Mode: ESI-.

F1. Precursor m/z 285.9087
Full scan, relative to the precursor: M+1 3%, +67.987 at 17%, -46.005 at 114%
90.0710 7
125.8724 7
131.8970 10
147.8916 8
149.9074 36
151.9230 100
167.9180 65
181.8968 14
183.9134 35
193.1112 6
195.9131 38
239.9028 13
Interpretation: Reads as inorganic or metal-containing ion. Estimated probability 0.80. Retention 2.0 min. Energy setting: 35.

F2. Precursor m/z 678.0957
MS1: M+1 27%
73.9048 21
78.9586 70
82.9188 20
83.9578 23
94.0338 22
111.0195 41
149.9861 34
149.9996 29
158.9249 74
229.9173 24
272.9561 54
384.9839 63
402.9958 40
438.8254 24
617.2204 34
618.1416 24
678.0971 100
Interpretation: Fragment formulas: 111.0195 C4H3N2O2-, 78.9586 O3P-. Likely formula C20H31N3O19P2 ([M-H]-, ion C20H30N3O19P2-). Estimated probability 0.85. Retention 2.0 min. Energy setting: 35.
Chance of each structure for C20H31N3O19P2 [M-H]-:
UDP-N-acetylmuramic acid, CC(=O)NC1C(OP(=O)(O)OP(=O)(O)OCC2OC(n3ccc(=O)[nH]c3=O)C(O)C2O)OC(CO)C(O)C1OC(C)C(=O)O 0.29
CC(=O)NC1C(O)OC(CO)C(OP(=O)(OCC2OC(n3ccc(=O)[nH]c3=O)C(O)C2O)OP(=O)(O)O)C1OC(C)C(=O)O 0.04
CC(=O)NC1C(OP(=O)(O)OP(=O)(OCOC(C)=O)OCC2OC(n3ccc(=O)[nH]c3=O)C(O)C2O)OC(CO)C(O)C1O 0.03
none of these 0.64

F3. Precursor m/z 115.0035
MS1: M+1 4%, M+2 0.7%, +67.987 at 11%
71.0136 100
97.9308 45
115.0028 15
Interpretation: Losses from the precursor: CO2 to 71.0136. Tentatively Fumaric acid, O=C(O)C=CC(=O)O (C4H4O4, [M-H]-). Estimated probability 0.67. Retention 2.0 min. Energy setting: 35.
Chance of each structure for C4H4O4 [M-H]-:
Fumaric acid, O=C(O)C=CC(=O)O 0.67
none of these 0.33

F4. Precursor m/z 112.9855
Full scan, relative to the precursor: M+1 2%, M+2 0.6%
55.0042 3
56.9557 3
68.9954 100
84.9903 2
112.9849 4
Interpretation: Losses from the precursor: CO2 to 68.9954. Tentatively Trifluoroacetic acid, O=C(O)C(F)(F)F (C2HF3O2, [M-H]-). Estimated probability 0.65. Retention 2.0 min. Energy setting: 35.
Chance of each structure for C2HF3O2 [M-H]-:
Trifluoroacetic acid, O=C(O)C(F)(F)F 0.65
none of these 0.35

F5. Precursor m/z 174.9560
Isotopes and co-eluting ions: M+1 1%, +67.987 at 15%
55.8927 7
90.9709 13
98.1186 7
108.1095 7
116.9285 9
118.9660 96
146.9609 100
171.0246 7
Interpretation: Reads as calcium adduct ion (CaC3H3O6-). Estimated probability 0.89. Retention 2.0 min. Energy setting: 35.

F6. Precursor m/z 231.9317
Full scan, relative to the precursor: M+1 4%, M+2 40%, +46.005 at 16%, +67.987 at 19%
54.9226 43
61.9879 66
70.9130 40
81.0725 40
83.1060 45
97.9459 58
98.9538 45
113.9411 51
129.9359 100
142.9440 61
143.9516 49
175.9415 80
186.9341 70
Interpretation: Reads as inorganic or metal-containing ion. Estimated probability 0.80. Retention 2.0 min. Energy setting: 35.

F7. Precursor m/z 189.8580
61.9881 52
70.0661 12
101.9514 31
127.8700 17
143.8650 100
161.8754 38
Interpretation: Reads as inorganic or metal-containing ion. A better scan would help confirm this. Estimated probability 0.78. Retention 2.0 min. Energy setting: 35.

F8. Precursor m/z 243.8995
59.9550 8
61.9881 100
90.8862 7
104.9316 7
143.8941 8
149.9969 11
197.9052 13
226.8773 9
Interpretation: Reads as inorganic or metal-containing ion. A better scan would help confirm this. Estimated probability 0.78. Retention 2.0 min. Energy setting: 35.

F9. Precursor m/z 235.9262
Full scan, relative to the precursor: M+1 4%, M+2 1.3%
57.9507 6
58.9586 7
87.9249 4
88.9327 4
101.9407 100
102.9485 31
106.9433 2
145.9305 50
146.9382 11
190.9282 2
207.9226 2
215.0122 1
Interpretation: Reads as inorganic or metal-containing ion. Estimated probability 0.80. Retention 2.0 min. Energy setting: 35.

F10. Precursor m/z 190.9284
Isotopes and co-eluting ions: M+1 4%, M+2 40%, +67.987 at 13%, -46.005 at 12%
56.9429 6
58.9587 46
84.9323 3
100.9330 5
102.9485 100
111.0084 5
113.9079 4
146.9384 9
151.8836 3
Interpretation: Reads as inorganic or metal-containing ion. Estimated probability 0.80. Retention 2.0 min. Energy setting: 35.

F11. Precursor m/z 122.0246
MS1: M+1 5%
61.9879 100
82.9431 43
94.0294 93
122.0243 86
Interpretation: Losses from the precursor: CO to 94.0294. Best ion formula, uncertain: C6H4NO2-. A better scan would help confirm this. Retention 2.0 min. Energy setting: 35.

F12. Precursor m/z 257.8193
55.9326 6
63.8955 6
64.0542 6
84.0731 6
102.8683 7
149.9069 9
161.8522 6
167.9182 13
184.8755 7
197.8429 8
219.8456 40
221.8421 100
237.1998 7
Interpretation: Reads as inorganic or metal-containing ion. Estimated probability 0.80. Retention 2.0 min. Energy setting: 35.

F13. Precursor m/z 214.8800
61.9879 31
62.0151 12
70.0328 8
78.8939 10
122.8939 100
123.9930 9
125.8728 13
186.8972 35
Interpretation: Reads as inorganic or metal-containing ion. A better scan would help confirm this. Estimated probability 0.78. Retention 2.1 min. Energy setting: 35.

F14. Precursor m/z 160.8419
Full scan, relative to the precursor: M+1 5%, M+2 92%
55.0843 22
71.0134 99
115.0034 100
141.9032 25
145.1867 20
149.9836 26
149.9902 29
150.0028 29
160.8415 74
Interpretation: No formula scored well. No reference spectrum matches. Retention 2.1 min. Energy setting: 35.

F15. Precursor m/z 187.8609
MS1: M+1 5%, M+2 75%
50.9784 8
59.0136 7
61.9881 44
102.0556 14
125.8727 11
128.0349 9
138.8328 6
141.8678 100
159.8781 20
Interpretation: Reads as inorganic or metal-containing ion. Estimated probability 0.80. Retention 2.1 min. Energy setting: 35.

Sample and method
Organism: Vibrio cholerae
Acquired on: Thermo Fusion Orbitrap
Sample: material: bacterial cells; method: rp neg; strain: N16961 background
Dataset: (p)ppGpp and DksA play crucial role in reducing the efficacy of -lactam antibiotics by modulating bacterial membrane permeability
